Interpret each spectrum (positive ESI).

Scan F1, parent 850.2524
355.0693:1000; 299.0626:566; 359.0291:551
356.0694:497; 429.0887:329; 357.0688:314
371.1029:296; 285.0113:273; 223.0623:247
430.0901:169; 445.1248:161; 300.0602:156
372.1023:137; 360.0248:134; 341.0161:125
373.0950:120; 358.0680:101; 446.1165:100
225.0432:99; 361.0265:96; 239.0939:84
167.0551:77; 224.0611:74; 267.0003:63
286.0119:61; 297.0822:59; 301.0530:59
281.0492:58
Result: Reads as siloxane background ion. (p = 0.95). Elutes at 10.9 min.

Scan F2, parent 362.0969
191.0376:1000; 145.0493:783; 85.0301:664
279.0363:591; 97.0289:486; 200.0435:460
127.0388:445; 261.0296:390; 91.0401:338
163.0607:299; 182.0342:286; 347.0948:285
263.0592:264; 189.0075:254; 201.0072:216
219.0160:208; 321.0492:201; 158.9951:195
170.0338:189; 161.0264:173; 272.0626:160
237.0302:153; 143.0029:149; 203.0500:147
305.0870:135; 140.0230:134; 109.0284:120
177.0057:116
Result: Precursor loses C6H10O5 to 200.0435, C6H12O6 to 182.0342. Elutes at 0.2 min.

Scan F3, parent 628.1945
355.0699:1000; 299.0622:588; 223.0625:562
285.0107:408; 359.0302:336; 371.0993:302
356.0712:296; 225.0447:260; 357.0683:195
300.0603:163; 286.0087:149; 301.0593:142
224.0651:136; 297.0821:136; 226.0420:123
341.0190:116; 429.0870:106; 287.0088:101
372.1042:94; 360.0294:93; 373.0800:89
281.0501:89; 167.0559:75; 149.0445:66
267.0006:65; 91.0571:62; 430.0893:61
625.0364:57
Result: Reads as siloxane background ion. (p = 0.95). Elutes at 9.5 min.

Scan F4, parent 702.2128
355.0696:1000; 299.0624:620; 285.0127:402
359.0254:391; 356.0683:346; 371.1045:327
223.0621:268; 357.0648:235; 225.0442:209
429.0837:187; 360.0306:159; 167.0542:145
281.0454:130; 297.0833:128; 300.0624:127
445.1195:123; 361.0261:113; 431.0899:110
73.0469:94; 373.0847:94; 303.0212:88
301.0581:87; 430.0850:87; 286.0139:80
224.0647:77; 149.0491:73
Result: Reads as siloxane background ion. (p = 0.95). Elutes at 10.0 min.

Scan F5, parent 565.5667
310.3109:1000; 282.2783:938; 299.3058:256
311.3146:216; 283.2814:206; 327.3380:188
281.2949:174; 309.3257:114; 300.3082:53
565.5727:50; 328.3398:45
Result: Likely N-[2-(hexadecanoylamino)ethyl]octadecanamide, CCCCCCCCCCCCCCCCCC(=O)NCCNC(=O)CCCCCCCCCCCCCCC or a close isomer (C36H72N2O2, [M+H]+). Likely class: Fatty Acyls. (p = 0.73). Elutes at 10.1 min.
Chance of each structure for C36H72N2O2 [M+H]+: N-[2-(hexadecanoylamino)ethyl]octadecanamide, CCCCCCCCCCCCCCCCCC(=O)NCCNC(=O)CCCCCCCCCCCCCCC 0.73; not listed 0.27
Peak formulas, by exact mass: 281.2949 C18H37N2+; 282.2783 C18H36NO+; 299.3058 C18H39N2O+; 309.3257 C20H41N2+; 310.3109 C20H40NO+; 327.3380 C20H43N2O+; 565.5727 precursor

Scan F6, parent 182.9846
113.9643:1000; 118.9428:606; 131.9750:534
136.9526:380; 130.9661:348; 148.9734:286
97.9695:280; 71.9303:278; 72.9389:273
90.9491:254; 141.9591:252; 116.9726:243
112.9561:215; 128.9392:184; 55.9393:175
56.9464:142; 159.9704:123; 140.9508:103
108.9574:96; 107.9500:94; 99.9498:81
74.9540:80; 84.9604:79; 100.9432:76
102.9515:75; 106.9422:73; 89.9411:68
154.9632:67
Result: Reads as inorganic or metal-containing ion. (p = 0.80). Elutes at 13.3 min.

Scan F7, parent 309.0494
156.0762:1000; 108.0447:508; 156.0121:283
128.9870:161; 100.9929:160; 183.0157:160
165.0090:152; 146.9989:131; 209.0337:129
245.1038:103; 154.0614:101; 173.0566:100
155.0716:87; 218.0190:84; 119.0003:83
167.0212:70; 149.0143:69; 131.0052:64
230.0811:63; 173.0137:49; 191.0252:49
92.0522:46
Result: Precursor loses C6H12O6 to 128.9870. Elutes at 4.3 min.

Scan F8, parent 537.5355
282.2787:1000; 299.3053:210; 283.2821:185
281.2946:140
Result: [M+H]+ of C34H68N2O2; a weak lead is N-[2-(hexadecanoylamino)ethyl]hexadecanamide, CCCCCCCCCCCCCCCC(=O)NCCNC(=O)CCCCCCCCCCCCCCC or something close to it. Likely class: Fatty Acyls. (p = 0.68). Elutes at 11.9 min.
Chance of each structure for C34H68N2O2 [M+H]+: N-[2-(hexadecanoylamino)ethyl]hexadecanamide, CCCCCCCCCCCCCCCC(=O)NCCNC(=O)CCCCCCCCCCCCCCC 0.68; not listed 0.32
Peak formulas, by exact mass: 281.2946 C18H37N2+; 282.2787 C18H36NO+; 299.3053 C18H39N2O+

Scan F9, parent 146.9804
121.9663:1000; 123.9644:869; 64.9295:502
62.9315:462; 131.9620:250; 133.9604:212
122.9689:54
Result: Reads as inorganic or metal-containing ion. (p = 0.80). Elutes at 13.1 min.

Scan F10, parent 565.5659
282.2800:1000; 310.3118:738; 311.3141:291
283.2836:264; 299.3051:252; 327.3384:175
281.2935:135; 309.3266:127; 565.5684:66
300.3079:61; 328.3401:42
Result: Likely N-[2-(hexadecanoylamino)ethyl]octadecanamide, CCCCCCCCCCCCCCCCCC(=O)NCCNC(=O)CCCCCCCCCCCCCCC or a close isomer (C36H72N2O2, [M+H]+). Likely class: Fatty Acyls. (p = 0.73). Elutes at 13.1 min.
Chance of each structure for C36H72N2O2 [M+H]+: N-[2-(hexadecanoylamino)ethyl]octadecanamide, CCCCCCCCCCCCCCCCCC(=O)NCCNC(=O)CCCCCCCCCCCCCCC 0.73; not listed 0.27
Peak formulas, by exact mass: 281.2935 C18H37N2+; 282.2800 C18H36NO+; 299.3051 C18H39N2O+; 309.3266 C20H41N2+; 310.3118 C20H40NO+; 327.3384 C20H43N2O+; 565.5684 precursor

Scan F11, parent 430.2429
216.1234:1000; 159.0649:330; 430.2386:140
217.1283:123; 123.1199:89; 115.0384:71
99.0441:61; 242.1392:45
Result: Likely COC(=O)CCC(=O)OCCN1C(C)(C)CC(OC(=O)CCC(=O)OC)CC1(C)C (C21H35NO8, [M+H]+). Likely class: Carboxylic acids and derivatives. (p = 0.78). Elutes at 3.9 min.
Chance of each structure for C21H35NO8 [M+H]+: COC(=O)CCC(=O)OCCN1C(C)(C)CC(OC(=O)CCC(=O)OC)CC1(C)C 0.78; not listed 0.22
Peak formulas, by exact mass: 99.0441 C5H7O2+; 115.0384 C5H7O3+ (piece *C(=O)CCC(=O)OC); 159.0649 C7H11O4+ (piece *CCOC(=O)CCC(=O)OC); 216.1234 C10H18NO4+; 242.1392 C12H20NO4+; 430.2386 precursor

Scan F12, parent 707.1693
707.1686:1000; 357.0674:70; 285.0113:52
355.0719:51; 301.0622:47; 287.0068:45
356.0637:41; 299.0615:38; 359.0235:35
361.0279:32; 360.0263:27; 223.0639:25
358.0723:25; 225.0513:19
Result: Reads as siloxane background ion. A better scan would help confirm this. (p = 0.93). Elutes at 10.0 min.

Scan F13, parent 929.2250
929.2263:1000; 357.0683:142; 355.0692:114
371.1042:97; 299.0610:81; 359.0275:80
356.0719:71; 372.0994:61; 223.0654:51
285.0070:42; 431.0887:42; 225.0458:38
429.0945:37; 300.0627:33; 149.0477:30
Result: Reads as siloxane background ion. (p = 0.95). Elutes at 11.3 min.

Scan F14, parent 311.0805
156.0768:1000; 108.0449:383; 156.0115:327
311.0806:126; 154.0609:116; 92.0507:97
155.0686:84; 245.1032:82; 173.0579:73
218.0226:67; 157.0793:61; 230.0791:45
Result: Likely Sulfadimethoxine, COc1cc(NS(=O)(=O)c2ccc(N)cc2)nc(OC)n1 (C12H14N4O4S, [M+H]+). (p = 0.79). Elutes at 4.3 min.
Chance of each structure for C12H14N4O4S [M+H]+: Sulfadimethoxine, COc1cc(NS(=O)(=O)c2ccc(N)cc2)nc(OC)n1 0.79; sulphamoprine, COc1cc(OC)nc(NS(=O)(=O)c2ccc(N)cc2)n1 0.09; Sulfadoxine, COc1ncnc(NS(=O)(=O)c2ccc(N)cc2)c1OC 0.05; not listed 0.07
Peak formulas, by exact mass: 108.0449 C6H6NO+; 154.0609 C6H8N3O2+ (piece *Nc1cc(OC)nc(OC)n1); 156.0115 C6H6NO2S+ (piece *S(=O)(=O)c1ccc(N)cc1); 156.0768 C6H10N3O2+ (piece *Nc1cc(OC)nc(OC)n1); 218.0226 C6H8N3O4S+ (piece *S(=O)(=O)Nc1cc(OC)nc(OC)n1); 245.1032 C12H13N4O2+; 311.0806 precursor

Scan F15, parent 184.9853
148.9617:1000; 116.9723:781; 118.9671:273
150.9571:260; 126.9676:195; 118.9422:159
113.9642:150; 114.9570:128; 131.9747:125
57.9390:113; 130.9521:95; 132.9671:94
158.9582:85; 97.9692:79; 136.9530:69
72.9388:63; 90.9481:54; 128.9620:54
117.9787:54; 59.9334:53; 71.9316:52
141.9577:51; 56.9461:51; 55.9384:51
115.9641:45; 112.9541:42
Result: Reads as inorganic or metal-containing ion. (p = 0.80). Elutes at 13.2 min.

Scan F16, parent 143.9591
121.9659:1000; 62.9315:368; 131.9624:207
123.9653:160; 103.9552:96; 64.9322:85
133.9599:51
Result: Reads as inorganic or metal-containing ion. (p = 0.80). Elutes at 12.5 min.

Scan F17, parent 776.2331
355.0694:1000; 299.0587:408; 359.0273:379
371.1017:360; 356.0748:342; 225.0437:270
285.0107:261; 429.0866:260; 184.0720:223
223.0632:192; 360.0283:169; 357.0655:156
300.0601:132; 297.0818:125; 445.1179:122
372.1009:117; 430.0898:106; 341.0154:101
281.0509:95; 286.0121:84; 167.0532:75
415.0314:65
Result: Reads as siloxane background ion. (p = 0.95). Elutes at 10.5 min.

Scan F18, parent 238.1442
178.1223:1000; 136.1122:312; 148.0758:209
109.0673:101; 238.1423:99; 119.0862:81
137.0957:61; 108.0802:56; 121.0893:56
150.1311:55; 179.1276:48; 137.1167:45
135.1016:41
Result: C13H20NO3+; most likely C13H19NO3 as [M+H]+. No structure assigned. (p = 0.86). Elutes at 5.4 min.
Peak formulas, by exact mass: 108.0802 C7H10N+; 119.0862 C9H11+; 135.1016 C6H15O3+; 136.1122 C9H14N+; 137.0957 C9H13O+; 148.0758 C9H10NO+; 178.1223 C11H16NO+; 238.1423 precursor

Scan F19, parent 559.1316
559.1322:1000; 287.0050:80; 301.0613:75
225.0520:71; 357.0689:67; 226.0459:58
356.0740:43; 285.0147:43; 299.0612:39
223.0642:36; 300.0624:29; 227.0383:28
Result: Reads as siloxane background ion. A better scan would help confirm this. (p = 0.93). Elutes at 8.9 min.

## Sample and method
MS platform: maXis
Method: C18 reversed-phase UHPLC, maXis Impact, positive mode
Run type: blank
Study: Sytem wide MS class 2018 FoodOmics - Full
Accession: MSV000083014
